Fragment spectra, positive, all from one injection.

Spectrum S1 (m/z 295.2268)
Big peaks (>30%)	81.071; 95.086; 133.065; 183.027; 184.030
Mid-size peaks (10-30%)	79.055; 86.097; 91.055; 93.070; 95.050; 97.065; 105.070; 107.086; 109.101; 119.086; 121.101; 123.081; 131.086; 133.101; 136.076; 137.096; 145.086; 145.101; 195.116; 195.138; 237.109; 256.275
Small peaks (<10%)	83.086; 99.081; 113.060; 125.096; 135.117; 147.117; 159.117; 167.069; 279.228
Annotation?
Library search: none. No formula scored well. Low-mass fragments fit 145.086 C7H13O3+, 137.096 C9H13O+, 135.117 C10H15+, 133.101 C10H13+, 125.096 C8H13O+, 123.081 C8H11O+, 121.101 C9H13+, 119.086 C9H11+, 113.060 C6H9O2+, 109.101 C8H13+, 107.086 C8H11+, 105.070 C8H9+, 99.081 C6H11O+, 97.065 C6H9O+, 95.086 C7H11+, 95.050 C6H7O+, 93.070 C7H9+, 91.055 C7H7+, 86.097 C5H12N+, 83.086 C6H11+, 81.071 C6H9+, 79.055 C6H7+. Commonly read as 91.055 (benzyl or tropylium), though other structures fit. Elutes at 10.3 min.

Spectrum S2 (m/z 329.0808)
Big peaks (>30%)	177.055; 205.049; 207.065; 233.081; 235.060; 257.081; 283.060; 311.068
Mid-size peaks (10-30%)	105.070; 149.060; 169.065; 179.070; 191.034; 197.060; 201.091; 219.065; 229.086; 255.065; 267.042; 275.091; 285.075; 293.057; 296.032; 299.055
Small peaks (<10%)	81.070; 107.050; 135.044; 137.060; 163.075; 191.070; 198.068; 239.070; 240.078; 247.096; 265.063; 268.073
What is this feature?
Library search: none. Formula candidates: C18H14FO5+ (65% of fragment height). Low-mass fragments fit 107.050 C7H7O+, 105.070 C8H9+, 81.070 C6H9+. Elutes at 10.3 min.

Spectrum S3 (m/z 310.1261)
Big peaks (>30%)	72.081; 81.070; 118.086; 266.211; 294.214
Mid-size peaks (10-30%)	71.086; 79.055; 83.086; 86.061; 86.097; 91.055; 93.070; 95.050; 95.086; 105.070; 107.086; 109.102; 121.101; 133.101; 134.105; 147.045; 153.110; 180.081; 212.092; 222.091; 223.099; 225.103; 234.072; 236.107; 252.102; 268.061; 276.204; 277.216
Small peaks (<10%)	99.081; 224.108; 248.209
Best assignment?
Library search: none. No formula scored well. Low-mass fragments fit 133.101 C10H13+, 121.101 C9H13+, 118.086 C5H12NO2+, 109.102 C8H13+, 107.086 C8H11+, 105.070 C8H9+, 99.081 C6H11O+, 95.086 C7H11+, 95.050 C6H7O+, 93.070 C7H9+, 91.055 C7H7+, 86.097 C5H12N+, 86.061 C4H8NO+, 83.086 C6H11+, 81.070 C6H9+, 79.055 C6H7+, 72.081 C4H10N+, 71.086 C5H11+. Commonly read as 86.097 (leucine or isoleucine immonium), though other structures fit. Elutes at 10.3 min.

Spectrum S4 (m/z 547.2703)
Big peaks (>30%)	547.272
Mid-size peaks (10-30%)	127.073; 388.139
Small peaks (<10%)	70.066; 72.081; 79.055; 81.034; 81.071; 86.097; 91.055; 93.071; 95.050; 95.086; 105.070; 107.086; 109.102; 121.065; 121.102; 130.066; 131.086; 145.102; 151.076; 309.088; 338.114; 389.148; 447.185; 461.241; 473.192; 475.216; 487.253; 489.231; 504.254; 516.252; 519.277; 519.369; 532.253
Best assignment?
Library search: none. No formula scored well. Neutral losses: CO to 519.277. Low-mass fragments fit 151.076 C9H11O2+, 145.102 C11H13+, 131.086 C10H11+, 130.066 C9H8N+, 121.065 C8H9O+, 109.102 C8H13+, 107.086 C8H11+, 105.070 C8H9+, 95.086 C7H11+, 95.050 C6H7O+, 93.071 C7H9+, 91.055 C7H7+, 79.055 C6H7+, 72.081 C4H10N+. Commonly read as 91.055 (benzyl or tropylium), though other structures fit. Elutes at 10.3 min.

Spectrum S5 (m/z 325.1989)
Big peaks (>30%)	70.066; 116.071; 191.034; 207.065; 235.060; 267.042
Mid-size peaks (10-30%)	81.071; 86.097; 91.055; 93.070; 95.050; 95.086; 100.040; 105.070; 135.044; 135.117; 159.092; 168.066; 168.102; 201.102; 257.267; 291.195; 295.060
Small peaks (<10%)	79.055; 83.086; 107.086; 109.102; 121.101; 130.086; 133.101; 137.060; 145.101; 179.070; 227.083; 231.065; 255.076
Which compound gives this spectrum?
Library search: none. No formula scored well. Low-mass fragments fit 159.092 C10H11N2+, 145.101 C11H13+, 135.117 C10H15+, 133.101 C10H13+, 130.086 C6H12NO2+, 121.101 C9H13+, 116.071 C5H10NO2+, 109.102 C8H13+, 107.086 C8H11+, 105.070 C8H9+, 100.040 C4H6NO2+, 95.086 C7H11+, 95.050 C6H7O+, 93.070 C7H9+, 91.055 C7H7+, 86.097 C5H12N+, 83.086 C6H11+, 81.071 C6H9+, 79.055 C6H7+, 70.066 C4H8N+. Commonly read as 159.092 (tryptophan immonium), 70.066 (proline immonium), though other structures fit. Elutes at 10.3 min.

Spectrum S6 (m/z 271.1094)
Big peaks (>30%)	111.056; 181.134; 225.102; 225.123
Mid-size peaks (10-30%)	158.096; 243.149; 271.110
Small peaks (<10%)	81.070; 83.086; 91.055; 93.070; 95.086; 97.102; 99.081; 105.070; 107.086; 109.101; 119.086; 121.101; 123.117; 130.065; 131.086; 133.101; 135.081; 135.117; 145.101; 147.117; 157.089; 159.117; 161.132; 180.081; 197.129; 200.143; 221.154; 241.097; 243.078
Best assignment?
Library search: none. No formula scored well. Low-mass fragments fit 158.096 C11H12N+, 135.081 C9H11O+, 133.101 C10H13+, 130.065 C9H8N+, 121.101 C9H13+, 119.086 C9H11+, 111.056 C5H7N2O+, 109.101 C8H13+, 107.086 C8H11+, 105.070 C8H9+, 95.086 C7H11+, 93.070 C7H9+, 81.070 C6H9+. Elutes at 10.4 min.

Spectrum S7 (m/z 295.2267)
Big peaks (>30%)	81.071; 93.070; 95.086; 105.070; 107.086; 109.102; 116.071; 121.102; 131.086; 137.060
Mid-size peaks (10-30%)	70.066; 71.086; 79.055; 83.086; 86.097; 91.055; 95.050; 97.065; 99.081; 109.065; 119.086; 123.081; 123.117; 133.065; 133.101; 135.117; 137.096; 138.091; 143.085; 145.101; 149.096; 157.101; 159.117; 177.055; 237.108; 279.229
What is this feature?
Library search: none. No formula scored well. Low-mass fragments fit 149.096 C10H13O+, 137.096 C9H13O+, 135.117 C10H15+, 133.101 C10H13+, 123.117 C9H15+, 123.081 C8H11O+, 121.102 C9H13+, 119.086 C9H11+, 109.102 C8H13+, 109.065 C7H9O+, 107.086 C8H11+, 105.070 C8H9+, 99.081 C6H11O+, 97.065 C6H9O+, 95.086 C7H11+, 95.050 C6H7O+, 93.070 C7H9+, 91.055 C7H7+, 86.097 C5H12N+, 83.086 C6H11+, 81.071 C6H9+, 79.055 C6H7+, 70.066 C4H8N+. Commonly read as 91.055 (benzyl or tropylium), 86.097 (leucine or isoleucine immonium), 70.066 (proline immonium), though other structures fit. Elutes at 10.4 min.

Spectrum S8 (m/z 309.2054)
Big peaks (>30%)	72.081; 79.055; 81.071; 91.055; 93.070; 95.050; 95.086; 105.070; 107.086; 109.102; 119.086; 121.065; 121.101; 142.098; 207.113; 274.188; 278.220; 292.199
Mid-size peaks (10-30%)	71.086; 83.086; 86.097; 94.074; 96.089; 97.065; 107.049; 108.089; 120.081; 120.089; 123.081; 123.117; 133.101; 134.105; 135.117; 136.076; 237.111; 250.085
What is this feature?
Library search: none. No formula scored well. Low-mass fragments fit 142.098 C6H12N3O+, 135.117 C10H15+, 133.101 C10H13+, 123.117 C9H15+, 123.081 C8H11O+, 121.101 C9H13+, 121.065 C8H9O+, 120.081 C8H10N+, 119.086 C9H11+, 109.102 C8H13+, 107.086 C8H11+, 107.049 C7H7O+, 105.070 C8H9+, 97.065 C6H9O+, 95.086 C7H11+, 95.050 C6H7O+, 93.070 C7H9+, 91.055 C7H7+, 86.097 C5H12N+, 83.086 C6H11+, 81.071 C6H9+, 72.081 C4H10N+, 71.086 C5H11+. Commonly read as 120.081 (phenylalanine immonium), 91.055 (benzyl or tropylium), 86.097 (leucine or isoleucine immonium), though other structures fit. Elutes at 10.4 min.

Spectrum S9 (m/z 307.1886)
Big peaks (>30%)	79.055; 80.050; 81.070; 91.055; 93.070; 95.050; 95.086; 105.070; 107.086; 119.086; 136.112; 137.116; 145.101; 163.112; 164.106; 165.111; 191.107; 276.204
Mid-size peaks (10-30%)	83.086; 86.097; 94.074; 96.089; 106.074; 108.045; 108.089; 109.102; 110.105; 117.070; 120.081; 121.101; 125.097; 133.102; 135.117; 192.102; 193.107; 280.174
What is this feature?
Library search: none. No formula scored well. Low-mass fragments fit 163.112 C11H15O+, 145.101 C11H13+, 136.112 C9H14N+, 135.117 C10H15+, 125.097 C8H13O+, 121.101 C9H13+, 120.081 C8H10N+, 117.070 C9H9+, 109.102 C8H13+, 107.086 C8H11+, 105.070 C8H9+, 95.086 C7H11+, 95.050 C6H7O+, 93.070 C7H9+, 91.055 C7H7+, 86.097 C5H12N+, 83.086 C6H11+, 81.070 C6H9+, 80.050 C5H6N+, 79.055 C6H7+. Commonly read as 120.081 (phenylalanine immonium), 91.055 (benzyl or tropylium), 86.097 (leucine or isoleucine immonium), though other structures fit. Elutes at 10.4 min.

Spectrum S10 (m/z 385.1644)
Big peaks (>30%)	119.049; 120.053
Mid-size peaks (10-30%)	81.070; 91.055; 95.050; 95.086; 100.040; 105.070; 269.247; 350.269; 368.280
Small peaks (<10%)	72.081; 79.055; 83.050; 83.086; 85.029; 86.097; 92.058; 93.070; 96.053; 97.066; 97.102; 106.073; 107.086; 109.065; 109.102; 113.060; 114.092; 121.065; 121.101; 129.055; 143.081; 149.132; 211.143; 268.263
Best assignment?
Ion C22H25O6+, likely [M+H]+ of C22H24O6; structure open. (p = 0.87). Elutes at 10.5 min.
Fragment ions: 81.070 = C6H9+; 83.050 = C5H7O+; 83.086 = C6H11+; 85.029 = C4H5O2+; 91.055 = C7H7+; 93.070 = C7H9+; 95.050 = C6H7O+; 95.086 = C7H11+; 105.070 = C8H9+; 109.065 = C7H9O+; 109.102 = C8H13+; 113.060 = C6H9O2+; 119.049 = C8H7O+; 121.065 = C8H9O+

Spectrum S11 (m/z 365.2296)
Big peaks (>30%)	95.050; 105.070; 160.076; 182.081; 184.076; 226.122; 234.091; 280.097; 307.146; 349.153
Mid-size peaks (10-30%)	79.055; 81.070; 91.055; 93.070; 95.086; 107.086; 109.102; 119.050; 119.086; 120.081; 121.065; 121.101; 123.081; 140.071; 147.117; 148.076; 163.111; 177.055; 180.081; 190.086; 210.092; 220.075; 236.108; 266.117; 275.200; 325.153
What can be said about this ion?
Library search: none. No formula scored well. Low-mass fragments fit 160.076 C10H10NO+, 147.117 C11H15+, 140.071 C7H10NO2+, 123.081 C8H11O+, 121.101 C9H13+, 121.065 C8H9O+, 120.081 C8H10N+, 119.086 C9H11+, 109.102 C8H13+, 107.086 C8H11+, 105.070 C8H9+, 95.086 C7H11+, 95.050 C6H7O+, 93.070 C7H9+, 91.055 C7H7+, 81.070 C6H9+, 79.055 C6H7+. Commonly read as 120.081 (phenylalanine immonium), 91.055 (benzyl or tropylium), though other structures fit. Elutes at 10.5 min.

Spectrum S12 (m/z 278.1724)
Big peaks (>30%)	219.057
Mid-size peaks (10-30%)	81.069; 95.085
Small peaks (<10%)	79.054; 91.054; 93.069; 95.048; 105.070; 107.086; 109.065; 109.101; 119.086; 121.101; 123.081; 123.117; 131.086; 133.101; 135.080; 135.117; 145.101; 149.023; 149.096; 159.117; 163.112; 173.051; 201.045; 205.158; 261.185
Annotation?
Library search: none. No formula scored well. Low-mass fragments fit 123.117 C9H15+, 121.101 C9H13+, 109.101 C8H13+, 107.086 C8H11+. Elutes at 10.5 min.

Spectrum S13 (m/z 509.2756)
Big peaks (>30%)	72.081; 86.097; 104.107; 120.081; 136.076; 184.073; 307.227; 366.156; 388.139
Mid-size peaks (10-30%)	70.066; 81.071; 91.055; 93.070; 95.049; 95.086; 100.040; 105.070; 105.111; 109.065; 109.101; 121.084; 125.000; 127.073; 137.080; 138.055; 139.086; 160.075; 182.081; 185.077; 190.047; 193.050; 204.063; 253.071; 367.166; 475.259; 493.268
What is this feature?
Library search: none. No formula scored well. Low-mass fragments fit 139.086 C7H11N2O+, 138.055 C7H8NO2+, 136.076 C8H10NO+, 120.081 C8H10N+, 109.101 C8H13+, 109.065 C7H9O+, 105.070 C8H9+, 104.107 C5H14NO+, 100.040 C4H6NO2+, 95.086 C7H11+, 95.049 C6H7O+, 93.070 C7H9+, 91.055 C7H7+, 86.097 C5H12N+, 81.071 C6H9+, 72.081 C4H10N+, 70.066 C4H8N+. Commonly read as 136.076 (tyrosine immonium), 120.081 (phenylalanine immonium), 104.107 (choline), though other structures fit. Elutes at 10.6 min.

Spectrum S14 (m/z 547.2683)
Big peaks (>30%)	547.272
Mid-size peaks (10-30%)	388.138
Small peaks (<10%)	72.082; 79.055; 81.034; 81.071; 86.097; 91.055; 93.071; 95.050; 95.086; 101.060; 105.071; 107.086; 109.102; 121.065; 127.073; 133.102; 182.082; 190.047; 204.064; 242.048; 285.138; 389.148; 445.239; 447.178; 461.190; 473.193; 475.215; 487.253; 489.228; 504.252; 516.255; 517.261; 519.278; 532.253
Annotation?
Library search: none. No formula scored well. Low-mass fragments fit 133.102 C10H13+, 121.065 C8H9O+, 109.102 C8H13+, 107.086 C8H11+, 105.071 C8H9+, 101.060 C5H9O2+, 95.086 C7H11+, 95.050 C6H7O+, 93.071 C7H9+, 91.055 C7H7+, 86.097 C5H12N+, 81.071 C6H9+, 79.055 C6H7+. Commonly read as 91.055 (benzyl or tropylium), though other structures fit. Elutes at 10.6 min.

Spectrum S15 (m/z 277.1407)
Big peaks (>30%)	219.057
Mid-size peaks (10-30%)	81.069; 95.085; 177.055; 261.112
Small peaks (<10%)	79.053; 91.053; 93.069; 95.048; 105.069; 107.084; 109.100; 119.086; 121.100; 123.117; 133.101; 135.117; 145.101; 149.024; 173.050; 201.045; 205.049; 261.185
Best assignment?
Best ion formula, uncertain: C14H22NaO4+. This ion alone may not settle the call. Some main peaks are unassigned, so the spectrum may be mixed. Elutes at 10.6 min.

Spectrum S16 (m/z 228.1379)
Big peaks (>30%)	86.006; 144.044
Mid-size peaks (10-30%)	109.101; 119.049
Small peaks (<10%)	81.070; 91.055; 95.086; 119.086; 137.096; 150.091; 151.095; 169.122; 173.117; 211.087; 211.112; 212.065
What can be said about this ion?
Best ion formula, uncertain: C15H18NO+. This spectrum alone may not be enough to confirm it. (p = 0.65). Elutes at 10.7 min.
Fragment ions: 81.070 = C6H9+; 91.055 = C7H7+; 95.086 = C7H11+; 109.101 = C8H13+; 119.049 = C8H7O+; 137.096 = C9H13O+ (loss of C6H5N); 144.044 = C9H6NO+ (loss of C6H12); 150.091 = C9H12NO+ (loss of C6H6)

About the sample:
The study covers: Fungi, Bacteria, Eukaryota
Study design: Ocean sediments from the Arctic and the Gulf of Maine were profiled by untargeted metabolomics. The runs are single environmental samples with no treatment groups.
Preparation in this study: Sediment extracts analysed by UHPLC coupled to Q Exactive Orbitrap mass spectrometer.
This injection: material: ocean sediment; method: UHPLC Q Exactive Orbitrap
Title: Ocean Sediments
